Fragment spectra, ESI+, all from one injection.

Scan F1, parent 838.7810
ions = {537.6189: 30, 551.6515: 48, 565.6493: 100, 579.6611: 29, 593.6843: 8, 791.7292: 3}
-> Composition C52H104NO6+; not identified further. A better scan would help confirm this. It comes off at 71.9 min.

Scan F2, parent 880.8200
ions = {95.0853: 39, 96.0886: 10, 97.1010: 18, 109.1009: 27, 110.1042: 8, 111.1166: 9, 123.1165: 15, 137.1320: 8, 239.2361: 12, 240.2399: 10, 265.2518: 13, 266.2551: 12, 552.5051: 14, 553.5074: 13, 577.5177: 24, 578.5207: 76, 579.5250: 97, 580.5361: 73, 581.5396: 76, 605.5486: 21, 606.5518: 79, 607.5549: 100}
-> Low-mass fragments fit 137.1320 C10H17+, 123.1165 C9H15+, 111.1166 C8H15+, 109.1009 C8H13+, 97.1010 C7H13+, 95.0853 C7H11+. Formula: undetermined. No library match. It comes off at 72.1 min.

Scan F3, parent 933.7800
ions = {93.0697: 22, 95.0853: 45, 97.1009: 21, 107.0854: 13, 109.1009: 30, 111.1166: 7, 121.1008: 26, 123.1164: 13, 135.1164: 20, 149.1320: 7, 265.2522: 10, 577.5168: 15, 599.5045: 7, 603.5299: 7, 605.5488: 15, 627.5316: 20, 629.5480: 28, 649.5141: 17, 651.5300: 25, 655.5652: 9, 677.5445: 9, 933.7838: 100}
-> Ion formula probably C59H106NaO6+. It comes off at 71.9 min.
Annotated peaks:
93.0697 C7H9+
95.0853 C7H11+
97.1009 C7H13+
107.0854 C8H11+
109.1009 C8H13+
111.1166 C8H15+
121.1008 C9H13+
123.1164 C9H15+
135.1164 C10H15+
149.1320 C11H17+
265.2522 C18H33O+
599.5045 C39H67O4+
603.5299 C37H72NaO4+
649.5141 C41H70NaO4+
677.5445 C43H74NaO4+
933.7838 C59H106NaO6+ precursor

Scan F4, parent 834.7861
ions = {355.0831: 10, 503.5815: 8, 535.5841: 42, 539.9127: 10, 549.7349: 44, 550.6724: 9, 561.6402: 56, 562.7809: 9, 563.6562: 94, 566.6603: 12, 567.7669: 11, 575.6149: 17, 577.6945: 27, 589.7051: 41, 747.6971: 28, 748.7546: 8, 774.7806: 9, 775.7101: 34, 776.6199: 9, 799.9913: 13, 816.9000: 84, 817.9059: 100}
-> Ion formula probably C53H104NO5+. A better scan would help confirm this. It comes off at 72.0 min.

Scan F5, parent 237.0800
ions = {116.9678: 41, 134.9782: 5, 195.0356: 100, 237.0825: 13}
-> Probably not a sample metabolite as such: calcium adduct ion, CaC8H21O3S+. It comes off at 72.0 min.

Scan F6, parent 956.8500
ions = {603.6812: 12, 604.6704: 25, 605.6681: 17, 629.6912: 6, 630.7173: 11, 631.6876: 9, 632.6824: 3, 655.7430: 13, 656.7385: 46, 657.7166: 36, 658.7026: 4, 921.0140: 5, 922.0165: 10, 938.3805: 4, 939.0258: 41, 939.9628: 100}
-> Ion formula probably C61H112NO6+. What was isolated is the M+2 isotope of that ion. It comes off at 71.9 min.

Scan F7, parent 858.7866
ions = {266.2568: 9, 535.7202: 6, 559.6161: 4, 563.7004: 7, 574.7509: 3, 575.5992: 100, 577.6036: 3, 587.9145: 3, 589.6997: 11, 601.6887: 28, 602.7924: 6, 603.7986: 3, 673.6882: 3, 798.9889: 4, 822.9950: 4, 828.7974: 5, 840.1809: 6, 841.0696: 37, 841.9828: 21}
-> Ion formula probably C55H104NO5+. This ion alone may not settle the call. It comes off at 71.9 min.

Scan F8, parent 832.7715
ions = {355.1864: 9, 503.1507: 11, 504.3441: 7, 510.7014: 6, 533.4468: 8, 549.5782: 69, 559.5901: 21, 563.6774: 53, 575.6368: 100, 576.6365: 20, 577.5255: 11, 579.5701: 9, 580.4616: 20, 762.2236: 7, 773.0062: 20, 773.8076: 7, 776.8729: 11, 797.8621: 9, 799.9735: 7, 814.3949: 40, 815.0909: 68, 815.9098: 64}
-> Ion formula probably C53H102NO5+. It comes off at 71.8 min.

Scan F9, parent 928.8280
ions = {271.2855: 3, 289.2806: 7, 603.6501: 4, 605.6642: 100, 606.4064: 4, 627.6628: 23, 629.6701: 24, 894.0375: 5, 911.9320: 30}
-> Ion formula probably C59H110NO6+. A better scan would help confirm this. It comes off at 72.1 min.

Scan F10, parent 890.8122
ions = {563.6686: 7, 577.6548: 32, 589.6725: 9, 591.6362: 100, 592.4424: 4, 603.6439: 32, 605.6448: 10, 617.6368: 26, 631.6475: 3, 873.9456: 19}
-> Composition C56H108NO6+; not identified further. A better scan would help confirm this. It comes off at 71.8 min.

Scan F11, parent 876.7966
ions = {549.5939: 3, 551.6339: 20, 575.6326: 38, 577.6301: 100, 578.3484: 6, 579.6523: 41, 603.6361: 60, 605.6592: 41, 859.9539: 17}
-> Composition C55H106NO6+; not identified further. A better scan would help confirm this. It comes off at 71.8 min.

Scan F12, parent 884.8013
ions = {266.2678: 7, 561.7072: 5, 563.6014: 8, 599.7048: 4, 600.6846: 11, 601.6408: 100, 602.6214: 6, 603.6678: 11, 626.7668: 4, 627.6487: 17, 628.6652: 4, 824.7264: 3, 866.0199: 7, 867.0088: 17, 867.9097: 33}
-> Ion formula probably C57H106NO5+. This ion alone may not settle the call. It comes off at 72.0 min.

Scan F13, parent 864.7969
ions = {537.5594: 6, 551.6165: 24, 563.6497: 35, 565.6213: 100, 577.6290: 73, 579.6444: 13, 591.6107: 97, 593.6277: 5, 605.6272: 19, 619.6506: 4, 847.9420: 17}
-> Composition C54H106NO6+; not identified further. A better scan would help confirm this. It comes off at 71.8 min.

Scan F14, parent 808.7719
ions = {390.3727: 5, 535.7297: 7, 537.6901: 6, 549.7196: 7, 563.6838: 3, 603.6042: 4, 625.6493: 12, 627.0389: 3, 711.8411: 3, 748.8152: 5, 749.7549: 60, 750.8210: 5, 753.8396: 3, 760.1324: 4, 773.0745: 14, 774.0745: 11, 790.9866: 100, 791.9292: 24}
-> Ion formula probably C51H102NO5+. It comes off at 72.0 min.

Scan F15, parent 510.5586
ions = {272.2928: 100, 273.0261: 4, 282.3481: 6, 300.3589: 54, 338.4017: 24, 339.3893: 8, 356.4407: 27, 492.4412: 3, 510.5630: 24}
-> Composition C34H72NO+; not identified further. A better scan would help confirm this. It comes off at 71.8 min.

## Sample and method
Source: Homo sapiens
MS platform: LTQ Orbitrap Velos
Material: primary human airway epithelial cells
Method: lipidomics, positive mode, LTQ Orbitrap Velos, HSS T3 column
Extract: MPLEx chloroform/methanol, organic phase
Time: 48 h
Treatment: mock infection
Dataset: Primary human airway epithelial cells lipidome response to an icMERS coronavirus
